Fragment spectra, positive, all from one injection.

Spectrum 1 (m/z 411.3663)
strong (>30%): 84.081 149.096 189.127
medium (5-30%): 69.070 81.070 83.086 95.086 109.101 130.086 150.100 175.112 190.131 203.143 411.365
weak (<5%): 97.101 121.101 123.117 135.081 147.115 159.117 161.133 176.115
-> Small ions: 149.096 C10H13O+, 109.101 C8H13+, 95.086 C7H11+, 84.081 C5H10N+, 83.086 C6H11+, 81.070 C6H9+, 69.070 C5H9+. Commonly read as 84.081 (lysine or pipecolate immonium), though other structures fit. No confident formula. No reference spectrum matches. Elutes at 5.2 min.

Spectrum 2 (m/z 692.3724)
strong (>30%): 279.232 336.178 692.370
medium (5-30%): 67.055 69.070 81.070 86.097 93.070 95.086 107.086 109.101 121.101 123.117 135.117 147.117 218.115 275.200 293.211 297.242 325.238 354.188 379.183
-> C33H55N3NaO11+; most likely C33H55N3O11 as [M+Na]+. No structure assigned. A better scan would help confirm this. (p = 0.85). Elutes at 5.1 min.
Peak assignments: m/z 67.055 C5H7+; m/z 69.070 C5H9+; m/z 81.070 C6H9+; m/z 86.097 C5H12N+; m/z 93.070 C7H9+; m/z 95.086 C7H11+; m/z 107.086 C8H11+; m/z 109.101 C8H13+; m/z 123.117 C9H15+; m/z 135.117 C10H15+; m/z 147.117 C11H15+; m/z 218.115 C11H17NNaO2+; m/z 275.200 C18H27O2+; m/z 279.232 C18H31O2+; m/z 293.211 C18H29O3+; m/z 297.242 C18H33O3+; m/z 325.238 C19H33O4+; m/z 379.183 C17H28N2NaO6+; m/z 692.370 precursor
Ranked candidates for C33H55N3O11 [M+Na]+: CC(C)C1OC(=O)C(C(C)C)N(C)C(=O)C(C(C)C)OC(=O)C(C(C)C(=O)O)N(C)C(=O)C(C(C)C)OC(=O)C(C(C)C)N(C)C1=O (in silico) 0.11; CC(C)C1OC(=O)C(C(C)C)N(C)C(=O)C(C(C)C)OC(=O)C(C(C)C)N(C)C(=O)C(C(C)C(=O)O)OC(=O)C(C(C)C)N(C)C1=O (in silico) 0.05; something else 0.84

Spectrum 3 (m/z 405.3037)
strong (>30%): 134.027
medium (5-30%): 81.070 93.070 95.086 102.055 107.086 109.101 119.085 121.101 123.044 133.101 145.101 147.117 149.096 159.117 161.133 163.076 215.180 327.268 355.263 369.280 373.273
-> Ion formula probably C21H42NO6+. What was isolated is the M+1 isotope of that ion. Elutes at 5.2 min.

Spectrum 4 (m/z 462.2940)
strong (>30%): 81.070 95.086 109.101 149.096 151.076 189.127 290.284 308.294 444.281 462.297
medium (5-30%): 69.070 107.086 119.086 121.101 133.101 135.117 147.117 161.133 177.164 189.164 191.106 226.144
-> Small ions: 161.133 C12H17+, 149.096 C10H13O+, 147.117 C11H15+, 135.117 C10H15+, 119.086 C9H11+, 109.101 C8H13+, 107.086 C8H11+, 95.086 C7H11+, 81.070 C6H9+, 69.070 C5H9+. Ranked ion formulas (unconfirmed): C25H40N3O5+ (95% of fragment height). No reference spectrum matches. Elutes at 5.1 min.

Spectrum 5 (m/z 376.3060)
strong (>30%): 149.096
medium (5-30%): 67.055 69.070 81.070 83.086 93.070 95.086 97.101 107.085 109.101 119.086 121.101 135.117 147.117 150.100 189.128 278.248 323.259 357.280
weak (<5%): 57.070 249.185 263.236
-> Ion formula probably C20H42NO5+. (p = 0.68). Elutes at 5.1 min.
Peak assignments: m/z 57.070 C4H9+; m/z 67.055 C5H7+; m/z 69.070 C5H9+; m/z 81.070 C6H9+; m/z 83.086 C6H11+; m/z 93.070 C7H9+; m/z 95.086 C7H11+; m/z 97.101 C7H13+; m/z 107.085 C8H11+; m/z 109.101 C8H13+; m/z 119.086 C9H11+; m/z 135.117 C10H15+; m/z 147.117 C11H15+; m/z 149.096 C10H13O+; m/z 189.128 C13H17O+ loss of C7H25NO4; m/z 263.236 C18H31O+ loss of C2H11NO4; m/z 278.248 C18H32NO+ loss of C2H10O4; m/z 323.259 C20H35O3+ loss of 2 H2O + NH3

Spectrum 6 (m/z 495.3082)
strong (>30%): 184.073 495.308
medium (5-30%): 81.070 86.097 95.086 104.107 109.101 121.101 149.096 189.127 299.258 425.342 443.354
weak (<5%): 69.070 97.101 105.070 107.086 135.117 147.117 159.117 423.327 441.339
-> Small ions: 159.117 C12H15+, 149.096 C10H13O+, 147.117 C11H15+, 135.117 C10H15+, 109.101 C8H13+, 107.086 C8H11+, 105.070 C8H9+, 104.107 C5H14NO+, 97.101 C7H13+, 95.086 C7H11+, 86.097 C5H12N+, 81.070 C6H9+, 69.070 C5H9+. Commonly read as 104.107 (choline), though other structures fit. No confident formula. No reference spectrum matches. Elutes at 5.1 min.

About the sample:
Organism or sample type: Mus musculus
Mass spectrometer: Q Exactive
Study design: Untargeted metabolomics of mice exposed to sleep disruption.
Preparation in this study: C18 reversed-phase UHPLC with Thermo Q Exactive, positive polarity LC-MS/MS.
Treatment: sleep disruption (group not specified)
Method: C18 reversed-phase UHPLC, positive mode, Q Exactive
Strain: C57BL/6N
Study: ONR MouseStudy
Keywords: Sleep disruption
Repository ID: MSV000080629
